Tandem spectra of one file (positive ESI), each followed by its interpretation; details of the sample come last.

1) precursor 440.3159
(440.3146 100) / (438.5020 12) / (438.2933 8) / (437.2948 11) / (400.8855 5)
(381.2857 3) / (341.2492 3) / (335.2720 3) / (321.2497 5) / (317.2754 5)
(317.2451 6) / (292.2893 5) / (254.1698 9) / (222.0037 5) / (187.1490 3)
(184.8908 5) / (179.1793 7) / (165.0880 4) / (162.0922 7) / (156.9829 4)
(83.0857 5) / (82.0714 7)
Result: Composition C26H43NNaO3+; not identified further. Another ion of the same compound would help confirm this. Retention 7.3 min.

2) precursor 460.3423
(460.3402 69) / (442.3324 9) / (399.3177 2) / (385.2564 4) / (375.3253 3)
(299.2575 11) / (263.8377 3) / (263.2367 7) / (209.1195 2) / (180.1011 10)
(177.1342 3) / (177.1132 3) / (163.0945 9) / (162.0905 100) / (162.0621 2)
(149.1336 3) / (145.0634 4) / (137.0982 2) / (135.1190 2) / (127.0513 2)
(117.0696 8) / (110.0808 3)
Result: Tentative composition C28H46NO4+. Estimated probability 0.59. Retention 6.5 min.
Peaks:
m/z 117.0696 C9H9+
m/z 162.0905 C10H12NO+
m/z 180.1011 C10H14NO2+
m/z 263.2367 C18H31O+ loss of C10H15NO3
m/z 299.2575 C18H35O3+ loss of C10H11NO
m/z 442.3324 C28H44NO3+ loss of H2O
m/z 460.3402 precursor

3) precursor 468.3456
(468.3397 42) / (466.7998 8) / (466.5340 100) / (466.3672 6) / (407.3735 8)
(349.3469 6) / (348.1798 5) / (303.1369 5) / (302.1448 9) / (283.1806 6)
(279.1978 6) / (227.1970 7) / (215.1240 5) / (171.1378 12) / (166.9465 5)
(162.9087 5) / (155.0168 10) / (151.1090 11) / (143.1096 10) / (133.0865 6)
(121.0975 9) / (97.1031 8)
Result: Tentative composition C28H47NNaO3+. Another ion of the same compound would help confirm this. Retention 7.9 min.

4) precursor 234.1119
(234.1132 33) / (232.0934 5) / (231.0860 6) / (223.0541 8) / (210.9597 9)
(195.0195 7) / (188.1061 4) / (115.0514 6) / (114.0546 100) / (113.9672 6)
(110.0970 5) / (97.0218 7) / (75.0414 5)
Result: Likely formula C13H15NO3 ([M+H]+, ion C13H16NO3+). Estimated probability 0.71. Retention 1.0 min.
Peaks:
m/z 110.0970 C7H12N+ loss of C6H4O3
m/z 114.0546 C5H8NO2+ loss of C8H8O
m/z 234.1132 precursor

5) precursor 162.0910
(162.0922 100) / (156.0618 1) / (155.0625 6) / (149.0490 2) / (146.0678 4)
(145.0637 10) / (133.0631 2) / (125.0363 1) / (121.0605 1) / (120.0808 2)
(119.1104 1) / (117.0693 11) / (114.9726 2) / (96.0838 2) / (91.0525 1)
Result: Likely formula C10H11NO ([M+H]+, ion C10H12NO+). This scan alone may not settle the call. Estimated probability 0.91. Retention 2.6 min.
Peaks:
m/z 117.0693 C9H9+ loss of CH3NO
m/z 120.0808 C8H10N+ loss of C2H2O
m/z 145.0637 C10H9O+ loss of NH3
m/z 162.0922 precursor

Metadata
Species: Homo sapiens
Acquired on: maXis
Study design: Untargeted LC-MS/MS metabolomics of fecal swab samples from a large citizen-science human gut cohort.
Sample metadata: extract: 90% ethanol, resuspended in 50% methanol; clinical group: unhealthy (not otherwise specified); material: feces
Data set: AmericanGut3K dataset
Accession: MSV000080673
